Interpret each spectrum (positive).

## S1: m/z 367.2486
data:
  105.070: 0.138  # C8H9+
  119.086: 0.137  # C9H11+
  121.100: 0.128
  131.085: 0.125  # C10H11+
  133.102: 0.161
  143.089: 0.125
  145.064: 0.120  # C10H9O+
  145.101: 0.289  # C11H13+
  147.081: 0.132  # C10H11O+
  147.116: 0.154  # C11H15+
  149.133: 0.151  # C11H17+
  159.119: 0.222
  161.096: 0.855  # C11H13O+
  163.111: 0.198  # C11H15O+
  171.117: 0.386  # C13H15+
  173.096: 0.297  # C12H13O+
  173.132: 0.160  # C13H17+
  175.110: 0.283
  177.126: 0.118
  183.116: 0.154  # C14H15+
  185.095: 0.143  # C13H13O+
  185.131: 0.133
  187.111: 0.361  # C13H15O+
  189.129: 0.180
  201.128: 0.208  # C14H17O+
  205.121: 0.119
  227.143: 0.133
  253.195: 0.874  # C19H25+
  254.198: 0.190
  255.175: 0.117  # C18H23O+
  271.205: 1.000  # C19H27O+
  272.213: 0.175  # C19H28O+•
  283.205: 0.217  # C20H27O+
  295.205: 0.451  # C21H27O+
  313.216: 0.307  # C21H29O2+
  331.228: 0.594
Which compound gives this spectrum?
[M+H]+ of C21H34O5; best candidate, uncertain: Cortolone, CC12CCC(O)CC1CCC1C2C(=O)CC2(C)C1CCC2(O)C(O)CO. Likely class: Steroids and steroid derivatives. (p = 0.56). Retention time: 267 s.
Chance of each structure for C21H34O5 [M+H]+: Cortolone, CC12CCC(O)CC1CCC1C2C(=O)CC2(C)C1CCC2(O)C(O)CO, p=0.56; other, p=0.44

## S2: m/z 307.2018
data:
  81.070: 0.024
  83.085: 0.062  # C6H11+
  105.070: 0.096  # C8H9+
  107.074: 0.020
  108.082: 0.026
  110.096: 0.032
  119.086: 0.022
  120.085: 0.027
  121.010: 0.027
  121.102: 0.029
  122.097: 1.000  # C8H12N+
  123.080: 0.055  # C8H11O+
  123.101: 0.092
  124.075: 0.035
  126.092: 0.157
  136.076: 0.049  # C8H10NO+
  136.110: 0.062
  137.008: 0.052
  138.093: 0.048
  144.083: 0.030
  145.103: 0.033
  147.118: 0.029
  155.086: 0.021
  164.072: 0.063
  164.107: 0.170  # C10H14NO+
  165.112: 0.036
  169.104: 0.024
  171.116: 0.031
  180.101: 0.211  # C10H14NO2+
  182.117: 0.961  # C10H16NO2+
  183.121: 0.092
  189.095: 0.023
  200.063: 0.024
  247.180: 0.115  # C15H23N2O+
  248.185: 0.034
  283.764: 0.025
Best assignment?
Tentative composition C17H27N2O3+. (p = 0.51). Retention time: 273 s.

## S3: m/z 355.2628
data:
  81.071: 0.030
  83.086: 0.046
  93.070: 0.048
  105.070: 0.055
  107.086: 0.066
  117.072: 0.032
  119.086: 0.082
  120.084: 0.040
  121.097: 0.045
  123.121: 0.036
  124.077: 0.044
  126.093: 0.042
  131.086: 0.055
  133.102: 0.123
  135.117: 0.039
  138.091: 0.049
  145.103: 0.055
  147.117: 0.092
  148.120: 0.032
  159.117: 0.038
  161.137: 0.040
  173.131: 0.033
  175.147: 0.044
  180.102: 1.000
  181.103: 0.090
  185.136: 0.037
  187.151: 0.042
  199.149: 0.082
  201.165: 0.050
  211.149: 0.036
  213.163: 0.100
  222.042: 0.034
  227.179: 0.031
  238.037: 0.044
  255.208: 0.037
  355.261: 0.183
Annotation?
The ion is C24H35O2+. A better scan would help confirm this. Much of the strong signal is not assigned to this ion. Retention time: 283 s.

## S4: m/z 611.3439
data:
  124.076: 0.032
  180.102: 1.000  # C10H14NO2+
  181.105: 0.121
  182.082: 0.034
  303.170: 0.171  # C17H23N2O3+
  304.174: 0.038
  305.185: 0.028
  486.259: 0.024
Annotation?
Tentative composition C33H47N4O7+. Likely class: Tetrapyrroles and derivatives. (p = 0.88). Retention time: 283 s.

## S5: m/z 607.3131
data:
  124.075: 0.063  # C7H10NO+
  164.072: 0.027
  180.102: 1.000  # C10H14NO2+
  181.105: 0.112
  182.081: 0.029
  301.154: 0.025
  303.170: 0.418  # C17H23N2O3+
  304.174: 0.087
  315.136: 0.025
  317.146: 0.021
  347.157: 0.028
  357.181: 0.021
  358.185: 0.031
  482.228: 0.037
Which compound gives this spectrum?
Ion C33H43N4O7+, likely [M+H]+ of C33H42N4O7; structure open. Likely class: Tetrapyrroles and derivatives. (p = 0.89). Retention time: 272 s.

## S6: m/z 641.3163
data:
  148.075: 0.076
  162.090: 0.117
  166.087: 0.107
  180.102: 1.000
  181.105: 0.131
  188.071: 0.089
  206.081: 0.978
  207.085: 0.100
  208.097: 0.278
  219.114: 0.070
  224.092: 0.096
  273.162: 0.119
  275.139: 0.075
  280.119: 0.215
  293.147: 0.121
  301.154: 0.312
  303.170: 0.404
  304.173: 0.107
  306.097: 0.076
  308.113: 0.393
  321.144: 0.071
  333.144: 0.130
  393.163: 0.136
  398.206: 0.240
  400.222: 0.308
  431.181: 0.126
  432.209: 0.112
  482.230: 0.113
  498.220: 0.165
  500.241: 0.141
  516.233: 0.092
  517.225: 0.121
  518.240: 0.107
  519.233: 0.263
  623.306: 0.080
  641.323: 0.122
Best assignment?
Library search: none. Candidate ion formulas, none certain: C31H46N4NaO9+, score 0.11. Small ions: 166.087 C9H12NO2+. Retention time: 285 s.

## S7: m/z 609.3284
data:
  124.075: 0.071  # C7H10NO+
  180.102: 1.000  # C10H14NO2+
  181.106: 0.119
  182.081: 0.045  # C9H12NO3+
  287.139: 0.026
  303.171: 0.455  # C17H23N2O3+
  304.174: 0.081
  317.150: 0.033
  347.163: 0.023
  484.246: 0.049
Which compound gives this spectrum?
Ion C33H45N4O7+, likely [M+H]+ of C33H44N4O7; structure open. Likely class: Tetrapyrroles and derivatives. (p = 0.87). Retention time: 274 s.
Chance of each structure for C33H44N4O7 [M+H]+: CCC1=C(C)C(Cc2[nH]c(Cc3[nH]c(CC4NC(=O)C(C)=C4CCO)c(C)c3CCC(=O)O)c(CCC(=O)O)c2C)NC1=O, p=0.30; CC=C1C(=O)NC(Cc2[nH]c(Cc3[nH]c(=CC4NC(=O)C(C)C4CC)c(=CO)c3CCC(=O)O)c(CCC(=O)O)c2C)C1C, p=0.04; CCC1C(=O)NC(Cc2[nH]c(Cc3[nH]c(C=C4NC(=O)C(C)C4CC)c(C)c3CCC(=O)O)c(CCC(=O)O)c2C)C1=CO, p=0.04; other, p=0.62

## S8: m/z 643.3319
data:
  150.092: 0.023
  162.091: 0.042  # C10H12NO+
  166.086: 0.023
  180.102: 1.000  # C10H14NO2+
  181.105: 0.094
  206.081: 0.168  # C11H12NO3+
  208.096: 0.037
  275.174: 0.029
  301.156: 0.094
  303.169: 0.115  # C17H23N2O3+
  304.174: 0.030
  305.150: 0.034
  305.188: 0.040
  308.113: 0.166
  309.119: 0.029
  310.131: 0.025
  371.158: 0.025
  393.161: 0.036
  398.208: 0.027
  400.223: 0.137  # C22H30N3O4+
  401.226: 0.035
  413.170: 0.035
  429.170: 0.078
  430.173: 0.039
  431.182: 0.197
  432.188: 0.070
  458.230: 0.045
  498.216: 0.038
  500.223: 0.061  # C22H34N3O10+
  501.221: 0.032
  516.238: 0.032
  518.254: 0.036
  519.238: 0.058
  525.304: 0.029
  623.310: 0.031
  641.318: 0.024
Best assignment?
Tentative composition C28H47N6O11+. This spectrum alone may not be enough to confirm it. (p = 0.57). Retention time: 293 s.

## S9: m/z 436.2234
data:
  81.068: 0.044
  95.084: 0.043
  124.076: 0.100  # C7H10NO+
  126.091: 0.069  # C7H12NO+
  128.107: 0.040  # C7H14NO+
  130.065: 1.000  # C9H8N+
  131.069: 0.105
  133.103: 0.042
  135.081: 0.057  # C9H11O+
  136.077: 0.152
  138.091: 0.060  # C8H12NO+
  143.087: 0.055
  145.103: 0.074
  147.116: 0.039
  149.133: 0.053  # C11H17+
  163.115: 0.046
  164.070: 0.783  # C9H10NO2+
  165.072: 0.074
  171.115: 0.044
  182.082: 0.285  # C9H12NO3+
  187.150: 0.040
  206.065: 0.039
  213.162: 0.043
  251.118: 0.046  # C16H15N2O+
  271.066: 0.067
  271.204: 0.043
  295.142: 0.085
  309.130: 0.045
  313.113: 0.042
  327.014: 0.045
  345.197: 0.040
  346.151: 0.064
  379.126: 0.047
  382.311: 0.077
  434.288: 0.063
Annotation?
Tentative composition C25H30N3O4+. (p = 0.66). Retention time: 272 s.

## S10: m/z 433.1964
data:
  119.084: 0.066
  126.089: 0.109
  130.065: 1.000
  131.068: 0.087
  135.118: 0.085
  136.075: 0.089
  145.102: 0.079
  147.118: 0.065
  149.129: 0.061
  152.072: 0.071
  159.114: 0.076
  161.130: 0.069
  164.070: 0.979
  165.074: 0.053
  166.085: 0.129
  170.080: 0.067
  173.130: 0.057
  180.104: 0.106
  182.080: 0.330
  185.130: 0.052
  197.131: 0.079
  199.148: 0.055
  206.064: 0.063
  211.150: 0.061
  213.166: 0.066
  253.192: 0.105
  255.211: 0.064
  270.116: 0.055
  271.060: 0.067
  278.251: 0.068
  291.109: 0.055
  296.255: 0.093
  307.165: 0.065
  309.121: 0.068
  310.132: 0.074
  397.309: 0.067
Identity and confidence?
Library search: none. No formula scored well. Small ions: 149.129 C6H17N2O2+, 145.102 C11H13+, 136.075 C8H10NO+, 130.065 C9H8N+. Often a marker: 130.065 (indole methylene); isomers are possible. Retention time: 271 s.

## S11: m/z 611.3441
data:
  124.075: 0.032
  126.092: 0.021
  180.102: 1.000  # C10H14NO2+
  181.106: 0.149
  182.081: 0.029
  287.140: 0.021
  303.170: 0.149  # C17H23N2O3+
  304.174: 0.062
  305.187: 0.025
  319.168: 0.022
  486.259: 0.024
Annotation?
Tentative composition C33H47N4O7+. Likely class: Tetrapyrroles and derivatives. (p = 0.88). Retention time: 285 s.

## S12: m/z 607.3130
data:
  124.076: 0.079  # C7H10NO+
  180.102: 1.000  # C10H14NO2+
  181.106: 0.075
  245.133: 0.024
  285.122: 0.028
  287.139: 0.145  # C16H19N2O3+
  288.146: 0.028
  299.138: 0.055  # C17H19N2O3+
  301.154: 0.064  # C17H21N2O3+
  303.172: 0.329  # C20H21N3+•
  304.173: 0.065
  305.150: 0.151  # C16H21N2O4+
  306.153: 0.020
  464.219: 0.028
  468.234: 0.024
  480.215: 0.062
  484.252: 0.030
  589.306: 0.029
Which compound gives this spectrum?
Tentative composition C33H43N4O7+. Likely class: Tetrapyrroles and derivatives. (p = 0.82). Retention time: 287 s.

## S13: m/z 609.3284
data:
  124.076: 0.052  # C7H10NO+
  164.071: 0.036
  180.102: 1.000  # C10H14NO2+
  181.106: 0.116
  182.081: 0.041  # C9H12NO3+
  287.139: 0.031
  301.155: 0.024
  303.171: 0.421  # C17H23N2O3+
  304.173: 0.082
  317.148: 0.035
  484.244: 0.043  # C26H34N3O6+
  486.259: 0.025
What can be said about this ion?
Ion C33H45N4O7+, likely [M+H]+ of C33H44N4O7; structure open. Likely class: Tetrapyrroles and derivatives. (p = 0.87). Retention time: 276 s.
Chance of each structure for C33H44N4O7 [M+H]+: CCC1=C(C)C(Cc2[nH]c(Cc3[nH]c(CC4NC(=O)C(C)=C4CCO)c(C)c3CCC(=O)O)c(CCC(=O)O)c2C)NC1=O, p=0.30; CC=C1C(=O)NC(Cc2[nH]c(Cc3[nH]c(=CC4NC(=O)C(C)C4CC)c(=CO)c3CCC(=O)O)c(CCC(=O)O)c2C)C1C, p=0.04; CCC1C(=O)NC(Cc2[nH]c(Cc3[nH]c(C=C4NC(=O)C(C)C4CC)c(C)c3CCC(=O)O)c(CCC(=O)O)c2C)C1=CO, p=0.04; other, p=0.62

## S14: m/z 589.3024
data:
  180.104: 0.028
  299.140: 0.422  # C17H19N2O3+
  300.144: 0.109
  301.157: 0.026
  302.160: 0.024
  333.182: 0.063  # C18H25N2O4+
  334.189: 0.021
  343.166: 0.080  # C19H23N2O4+
  344.173: 0.038
  346.194: 0.094
  347.196: 0.024
  348.208: 0.181
  349.213: 0.045
  371.257: 0.050  # C24H35O3+
  392.196: 0.092  # C23H26N3O3+
  405.205: 0.044  # C26H29O4+
  406.212: 0.151  # C24H28N3O3+
  407.213: 0.028
  421.236: 0.101
  422.239: 0.046
  447.217: 0.051  # C28H31O5+
  464.218: 0.628  # C26H30N3O5+
  465.224: 0.543  # C26H31N3O5+•
  466.233: 1.000  # C26H32N3O5+
  467.237: 0.253
  468.242: 0.038
  589.302: 0.175  # C33H41N4O6+ precursor
What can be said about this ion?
Ion C33H41N4O6+, likely [M+H]+ of C33H40N4O6; structure open. Likely class: Tetrapyrroles and derivatives. (p = 0.86). Retention time: 288 s.
Chance of each structure for C33H40N4O6 [M+H]+: CC=C1C(=CC2=NC(=Cc3[nH]c(CC4NC(=O)C(CC)=C4C)c(C)c3CCC(=O)O)C(CCC(=O)O)=C2C)NC(=O)C1C (in silico), p=0.13; other, p=0.87

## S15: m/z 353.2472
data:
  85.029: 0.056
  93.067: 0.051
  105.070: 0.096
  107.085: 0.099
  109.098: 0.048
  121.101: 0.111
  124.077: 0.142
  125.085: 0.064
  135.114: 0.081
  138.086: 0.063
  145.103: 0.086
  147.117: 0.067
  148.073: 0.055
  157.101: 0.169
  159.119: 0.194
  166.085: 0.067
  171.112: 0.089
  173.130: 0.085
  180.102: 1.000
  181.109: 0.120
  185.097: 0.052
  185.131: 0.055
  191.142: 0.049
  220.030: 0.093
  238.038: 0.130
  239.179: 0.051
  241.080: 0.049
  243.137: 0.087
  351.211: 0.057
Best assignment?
The ion is C24H33O2+. A better scan would help confirm this. Much of the strong signal is not assigned to this ion. Retention time: 279 s.

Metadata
Sample origin: Acinonyx jubatus
Mass spectrometer: maXis
Method: C18 positive ESI maXis
Treatment: diet change to new meat diet
Health: healthy
Time: Day 7
Material: feces
Project: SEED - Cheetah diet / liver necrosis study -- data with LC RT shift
Tags: cheetah, liver, diet, food, fecal, retention time shift
MassIVE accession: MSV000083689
